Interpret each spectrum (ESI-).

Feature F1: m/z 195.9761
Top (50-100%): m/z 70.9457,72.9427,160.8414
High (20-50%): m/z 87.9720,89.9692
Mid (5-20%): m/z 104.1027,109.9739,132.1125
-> Likely inorganic or metal-containing ion. Estimated probability 0.80. Retention 1.9 min. Energy setting: 35.

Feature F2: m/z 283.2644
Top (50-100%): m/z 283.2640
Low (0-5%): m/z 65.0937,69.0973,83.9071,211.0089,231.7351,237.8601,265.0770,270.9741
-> Best ion formula, uncertain: C18H35O2-. Retention 2.0 min. Energy setting: 35.

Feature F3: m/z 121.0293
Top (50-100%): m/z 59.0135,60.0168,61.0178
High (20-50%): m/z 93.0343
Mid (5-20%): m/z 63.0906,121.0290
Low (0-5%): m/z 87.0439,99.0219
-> C7H5O2-; most likely C7H6O2 as [M-H]-. No structure assigned. Retention 2.0 min. Energy setting: 35.

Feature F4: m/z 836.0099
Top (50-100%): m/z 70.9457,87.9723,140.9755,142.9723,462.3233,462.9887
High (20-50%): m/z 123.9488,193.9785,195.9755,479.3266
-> Likely multiply charged ion. Another ion of the same compound would help confirm this. Estimated probability 0.90. The spectrum may be mixed. Retention 2.0 min. Energy setting: 35.

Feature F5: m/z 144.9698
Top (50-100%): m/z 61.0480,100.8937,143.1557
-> Likely inorganic or metal-containing ion. This scan alone may not settle the call. Estimated probability 0.77. Retention 2.0 min. Energy setting: 35.

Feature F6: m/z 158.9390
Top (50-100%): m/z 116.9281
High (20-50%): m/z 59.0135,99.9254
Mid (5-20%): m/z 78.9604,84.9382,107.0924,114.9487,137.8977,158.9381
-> Likely inorganic or metal-containing ion. Estimated probability 0.80. Retention 1.9 min. Energy setting: 35.

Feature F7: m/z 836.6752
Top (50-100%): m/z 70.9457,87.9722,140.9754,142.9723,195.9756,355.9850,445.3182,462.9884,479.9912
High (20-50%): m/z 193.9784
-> Likely multiply charged ion. Another ion of the same compound would help confirm this. Estimated probability 0.90. The spectrum may be mixed. Retention 2.1 min. Energy setting: 35.

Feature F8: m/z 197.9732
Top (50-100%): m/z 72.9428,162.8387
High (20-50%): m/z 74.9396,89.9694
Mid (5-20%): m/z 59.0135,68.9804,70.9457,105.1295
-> Likely inorganic or metal-containing ion. Estimated probability 0.80. Retention 2.1 min. Energy setting: 35.

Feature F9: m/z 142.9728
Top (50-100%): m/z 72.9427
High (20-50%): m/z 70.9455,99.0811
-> Likely inorganic or metal-containing ion. Estimated probability 0.80. The spectrum may be mixed. Retention 2.1 min. Energy setting: 35.

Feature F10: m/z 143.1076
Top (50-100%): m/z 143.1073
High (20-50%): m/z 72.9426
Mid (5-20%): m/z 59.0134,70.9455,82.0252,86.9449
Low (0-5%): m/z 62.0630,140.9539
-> Best ion formula, uncertain: C8H15O2-. Retention 2.0 min. Energy setting: 35.

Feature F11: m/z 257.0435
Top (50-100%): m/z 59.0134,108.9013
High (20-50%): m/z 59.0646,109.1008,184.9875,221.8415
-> Likely inorganic or metal-containing ion. This scan alone may not settle the call. Estimated probability 0.78. Retention 2.0 min. Energy setting: 35.

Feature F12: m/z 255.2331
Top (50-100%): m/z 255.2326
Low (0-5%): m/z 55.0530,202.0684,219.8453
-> Best ion formula, uncertain: C16H31O2-. May be an in-source fragment. Retention 1.9 min. Energy setting: 35.

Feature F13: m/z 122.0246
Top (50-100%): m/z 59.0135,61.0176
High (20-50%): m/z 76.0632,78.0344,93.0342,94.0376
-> C6H4NO2-; most likely C6H5NO2 as [M-H]-. No structure assigned. Retention 2.1 min. Energy setting: 35.

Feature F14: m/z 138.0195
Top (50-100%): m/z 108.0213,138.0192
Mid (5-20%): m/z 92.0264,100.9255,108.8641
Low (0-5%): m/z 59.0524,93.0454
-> Tentatively 4-Nitrophenol, O=[N+]([O-])c1ccc(O)cc1 (C6H5NO3, [M-H]-). Retention 2.0 min. Energy setting: 35.

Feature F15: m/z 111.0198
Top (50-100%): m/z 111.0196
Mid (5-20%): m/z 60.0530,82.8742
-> Ion formula C4H3N2O2-; adduct and structure open. This scan alone may not settle the call. The spectrum may be mixed. Retention 1.9 min. Energy setting: 35.

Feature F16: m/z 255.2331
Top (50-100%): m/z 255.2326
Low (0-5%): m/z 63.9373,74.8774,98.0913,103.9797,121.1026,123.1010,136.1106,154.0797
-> Ion formula C16H31O2-; adduct and structure open. May be an in-source fragment. Retention 2.0 min. Energy setting: 35.

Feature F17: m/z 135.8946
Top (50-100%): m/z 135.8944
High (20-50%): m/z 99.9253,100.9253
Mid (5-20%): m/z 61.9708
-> Likely inorganic or metal-containing ion. This scan alone may not settle the call. Estimated probability 0.78. Retention 1.9 min. Energy setting: 35.

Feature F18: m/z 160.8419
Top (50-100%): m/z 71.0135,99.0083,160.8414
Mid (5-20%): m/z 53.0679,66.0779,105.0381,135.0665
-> Unassigned. Retention 2.0 min. Energy setting: 35.

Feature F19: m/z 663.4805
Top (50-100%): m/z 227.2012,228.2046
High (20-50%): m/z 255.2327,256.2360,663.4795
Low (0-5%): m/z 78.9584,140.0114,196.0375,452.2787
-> [M-H]- of PE 30:0, C35H70NO8P. The selected precursor is its M+1 isotope peak. Estimated probability 0.92. Retention 1.9 min. Energy setting: 35.

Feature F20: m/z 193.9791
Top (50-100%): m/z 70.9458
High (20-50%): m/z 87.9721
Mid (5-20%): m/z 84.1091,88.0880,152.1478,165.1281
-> No annotation. Retention 1.9 min. Energy setting: 35.

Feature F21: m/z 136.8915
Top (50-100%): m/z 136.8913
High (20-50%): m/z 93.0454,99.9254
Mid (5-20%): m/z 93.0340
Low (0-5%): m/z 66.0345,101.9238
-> Unknown. Retention 1.9 min. Energy setting: 35.

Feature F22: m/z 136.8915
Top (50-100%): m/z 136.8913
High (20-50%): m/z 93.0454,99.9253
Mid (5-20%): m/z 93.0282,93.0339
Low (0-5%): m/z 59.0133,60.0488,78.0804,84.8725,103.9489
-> No annotation. Retention 2.0 min. Energy setting: 35.

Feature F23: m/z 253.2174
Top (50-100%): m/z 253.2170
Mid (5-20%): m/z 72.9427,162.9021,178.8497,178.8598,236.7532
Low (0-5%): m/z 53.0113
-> Best ion formula, uncertain: C16H29O2-. May be an in-source fragment. Retention 1.9 min. Energy setting: 35.

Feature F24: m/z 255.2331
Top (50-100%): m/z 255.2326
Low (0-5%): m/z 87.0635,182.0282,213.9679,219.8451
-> Best ion formula, uncertain: C16H31O2-. May be an in-source fragment. Retention 1.9 min. Energy setting: 35.

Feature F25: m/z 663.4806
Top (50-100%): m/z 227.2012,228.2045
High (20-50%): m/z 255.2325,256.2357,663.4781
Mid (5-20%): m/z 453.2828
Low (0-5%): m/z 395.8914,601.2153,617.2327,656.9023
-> [M-H]- of PE 30:0, C35H70NO8P. The selected precursor is its M+1 isotope peak. Estimated probability 0.92. Retention 2.0 min. Energy setting: 35.

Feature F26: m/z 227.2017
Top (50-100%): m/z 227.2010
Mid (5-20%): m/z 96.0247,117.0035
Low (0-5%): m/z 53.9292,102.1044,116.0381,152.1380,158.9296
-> Ion formula C14H27O2-; adduct and structure open. May be an in-source fragment. Retention 2.0 min. Energy setting: 35.

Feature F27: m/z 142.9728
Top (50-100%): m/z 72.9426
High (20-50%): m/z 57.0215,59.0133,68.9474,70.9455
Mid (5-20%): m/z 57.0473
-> Likely inorganic or metal-containing ion. This scan alone may not settle the call. Estimated probability 0.78. The spectrum may be mixed. Retention 1.9 min. Energy setting: 35.

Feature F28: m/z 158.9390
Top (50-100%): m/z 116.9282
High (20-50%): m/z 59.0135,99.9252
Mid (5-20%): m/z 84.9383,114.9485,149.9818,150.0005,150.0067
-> Likely inorganic or metal-containing ion. Estimated probability 0.80. Retention 2.0 min. Energy setting: 35.

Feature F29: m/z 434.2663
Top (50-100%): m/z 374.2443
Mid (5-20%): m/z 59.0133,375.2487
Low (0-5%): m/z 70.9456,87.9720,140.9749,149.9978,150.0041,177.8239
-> Neutral losses: C2H4O2 to 374.2443. Candidate ion formulas, none certain: C23H36N3O5- (score 0.30, explains 39%). Retention 1.9 min. Energy setting: 35.

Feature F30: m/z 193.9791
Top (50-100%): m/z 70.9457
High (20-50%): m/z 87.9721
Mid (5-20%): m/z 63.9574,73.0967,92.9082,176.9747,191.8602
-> Likely inorganic or metal-containing ion. Estimated probability 0.65. Retention 2.0 min. Energy setting: 35.

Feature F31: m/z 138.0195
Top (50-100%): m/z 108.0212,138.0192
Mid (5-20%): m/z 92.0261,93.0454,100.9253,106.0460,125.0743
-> Tentatively 4-Nitrophenol, O=[N+]([O-])c1ccc(O)cc1 (C6H5NO3, [M-H]-). Retention 1.9 min. Energy setting: 35.

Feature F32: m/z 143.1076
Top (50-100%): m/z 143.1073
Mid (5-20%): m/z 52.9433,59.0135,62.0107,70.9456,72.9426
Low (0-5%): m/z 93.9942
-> Best ion formula, uncertain: C8H15O2-. Retention 1.9 min. Energy setting: 35.

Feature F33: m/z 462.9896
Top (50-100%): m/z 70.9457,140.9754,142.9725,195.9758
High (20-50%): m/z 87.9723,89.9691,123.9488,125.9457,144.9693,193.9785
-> Likely inorganic or metal-containing ion. Estimated probability 0.80. Retention 2.0 min. Energy setting: 35.

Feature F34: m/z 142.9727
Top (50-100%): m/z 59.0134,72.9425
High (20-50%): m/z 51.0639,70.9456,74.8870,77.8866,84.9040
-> Likely inorganic or metal-containing ion. This scan alone may not settle the call. Estimated probability 0.78. The spectrum may be mixed. Retention 2.0 min. Energy setting: 35.

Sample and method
Source: Vibrio cholerae
MS platform: Thermo Fusion Orbitrap
Method: hilic neg
Strain: N16961 background
Material: bacterial cells
Genotype: wild type
This injection: sample source: Bacterial origin
Study: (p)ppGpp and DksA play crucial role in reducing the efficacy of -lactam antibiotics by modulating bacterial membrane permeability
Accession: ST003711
